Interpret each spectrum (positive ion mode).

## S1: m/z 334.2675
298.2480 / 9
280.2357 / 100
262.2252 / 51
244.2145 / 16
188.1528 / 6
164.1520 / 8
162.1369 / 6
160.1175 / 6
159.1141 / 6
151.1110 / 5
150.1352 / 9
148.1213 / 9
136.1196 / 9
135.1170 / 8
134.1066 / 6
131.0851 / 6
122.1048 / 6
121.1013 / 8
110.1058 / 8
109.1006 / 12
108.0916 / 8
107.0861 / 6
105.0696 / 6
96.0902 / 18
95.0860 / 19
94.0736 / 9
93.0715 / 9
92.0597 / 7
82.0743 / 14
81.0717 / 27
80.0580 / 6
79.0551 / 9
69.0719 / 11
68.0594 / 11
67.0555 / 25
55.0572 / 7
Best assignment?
Neutral losses: 3 H2O to 280.2357. By mass alone: 131.0851 C10H11+, 121.1013 C9H13+, 107.0861 C8H11+, 105.0696 C8H9+, 95.0860 C7H11+, 79.0551 C6H7+. RT = 19.8 min

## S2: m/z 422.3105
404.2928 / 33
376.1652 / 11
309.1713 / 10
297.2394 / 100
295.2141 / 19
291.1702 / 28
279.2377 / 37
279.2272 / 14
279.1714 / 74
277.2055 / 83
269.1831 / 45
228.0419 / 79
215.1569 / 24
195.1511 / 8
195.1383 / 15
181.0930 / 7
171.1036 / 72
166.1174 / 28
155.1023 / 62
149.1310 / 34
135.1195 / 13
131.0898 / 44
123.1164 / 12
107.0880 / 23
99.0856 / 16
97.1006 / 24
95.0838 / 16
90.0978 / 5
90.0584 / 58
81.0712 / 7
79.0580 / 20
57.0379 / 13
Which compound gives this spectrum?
By mass alone: 123.1164 C9H15+, 97.1006 C7H13+. RT = 19.8 min

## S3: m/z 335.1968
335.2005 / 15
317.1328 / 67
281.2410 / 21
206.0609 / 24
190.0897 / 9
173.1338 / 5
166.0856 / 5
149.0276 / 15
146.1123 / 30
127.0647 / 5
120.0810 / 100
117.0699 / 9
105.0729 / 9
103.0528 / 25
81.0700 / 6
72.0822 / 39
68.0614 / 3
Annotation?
By mass alone: 173.1338 C13H17+, 120.0810 C8H10N+, 117.0699 C9H9+, 81.0700 C6H9+. RT = 19.7 min

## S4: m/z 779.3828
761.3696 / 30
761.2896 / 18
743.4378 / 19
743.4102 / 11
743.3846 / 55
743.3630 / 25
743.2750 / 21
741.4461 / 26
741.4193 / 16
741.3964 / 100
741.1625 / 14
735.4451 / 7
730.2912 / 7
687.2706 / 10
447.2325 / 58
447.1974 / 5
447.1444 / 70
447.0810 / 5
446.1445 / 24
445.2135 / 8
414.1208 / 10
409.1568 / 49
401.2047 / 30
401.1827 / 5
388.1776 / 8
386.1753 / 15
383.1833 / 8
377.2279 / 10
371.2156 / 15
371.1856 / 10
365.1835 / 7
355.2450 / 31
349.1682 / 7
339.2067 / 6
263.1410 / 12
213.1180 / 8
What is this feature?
Neutral losses: HCl to 743.4102, 2 H2O to 743.3630. RT = 19.8 min

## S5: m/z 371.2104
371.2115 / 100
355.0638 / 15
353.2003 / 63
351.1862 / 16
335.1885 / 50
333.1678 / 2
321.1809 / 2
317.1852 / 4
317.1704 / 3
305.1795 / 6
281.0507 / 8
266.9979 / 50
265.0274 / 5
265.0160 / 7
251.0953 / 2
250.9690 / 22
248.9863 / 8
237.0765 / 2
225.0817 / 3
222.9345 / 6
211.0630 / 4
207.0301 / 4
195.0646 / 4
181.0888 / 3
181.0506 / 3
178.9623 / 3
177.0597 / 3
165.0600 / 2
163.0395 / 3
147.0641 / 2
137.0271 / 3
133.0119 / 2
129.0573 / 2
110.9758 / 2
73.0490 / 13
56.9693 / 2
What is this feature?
Reads as siloxane background ion. Confidence 0.95. RT = 19.8 min

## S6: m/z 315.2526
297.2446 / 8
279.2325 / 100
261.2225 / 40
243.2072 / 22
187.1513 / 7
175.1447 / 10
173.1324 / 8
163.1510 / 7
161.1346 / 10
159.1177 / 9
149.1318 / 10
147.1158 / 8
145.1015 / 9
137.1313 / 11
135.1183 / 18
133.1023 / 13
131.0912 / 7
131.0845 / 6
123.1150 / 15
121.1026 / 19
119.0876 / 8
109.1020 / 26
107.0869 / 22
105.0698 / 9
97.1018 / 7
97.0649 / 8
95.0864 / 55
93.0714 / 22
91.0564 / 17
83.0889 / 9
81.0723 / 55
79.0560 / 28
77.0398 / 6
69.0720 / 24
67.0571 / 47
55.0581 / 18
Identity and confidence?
Ion formula C18H35O4+; adduct and structure open. A better scan would help confirm this. RT = 19.8 min

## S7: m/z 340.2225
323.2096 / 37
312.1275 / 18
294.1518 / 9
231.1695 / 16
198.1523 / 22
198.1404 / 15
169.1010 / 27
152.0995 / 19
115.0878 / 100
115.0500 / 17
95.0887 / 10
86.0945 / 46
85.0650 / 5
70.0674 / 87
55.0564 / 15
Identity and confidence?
Tentative composition C17H30N3O4+. Much of the strong signal is not assigned to this ion. RT = 19.7 min

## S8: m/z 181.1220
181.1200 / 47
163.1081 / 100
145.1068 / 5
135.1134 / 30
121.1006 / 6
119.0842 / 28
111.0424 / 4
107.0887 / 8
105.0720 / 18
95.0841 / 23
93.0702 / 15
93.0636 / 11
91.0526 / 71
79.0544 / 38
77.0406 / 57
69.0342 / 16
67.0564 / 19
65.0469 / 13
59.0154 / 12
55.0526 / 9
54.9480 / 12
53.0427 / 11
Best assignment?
Ion formula C11H17O2+; adduct and structure open. A better scan would help confirm this. RT = 19.8 min

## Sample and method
Source given for the study: vinegar
Mass spectrometer: Agilent 5977B,  TripleTOF5600
Material: commercial vinegar
Project: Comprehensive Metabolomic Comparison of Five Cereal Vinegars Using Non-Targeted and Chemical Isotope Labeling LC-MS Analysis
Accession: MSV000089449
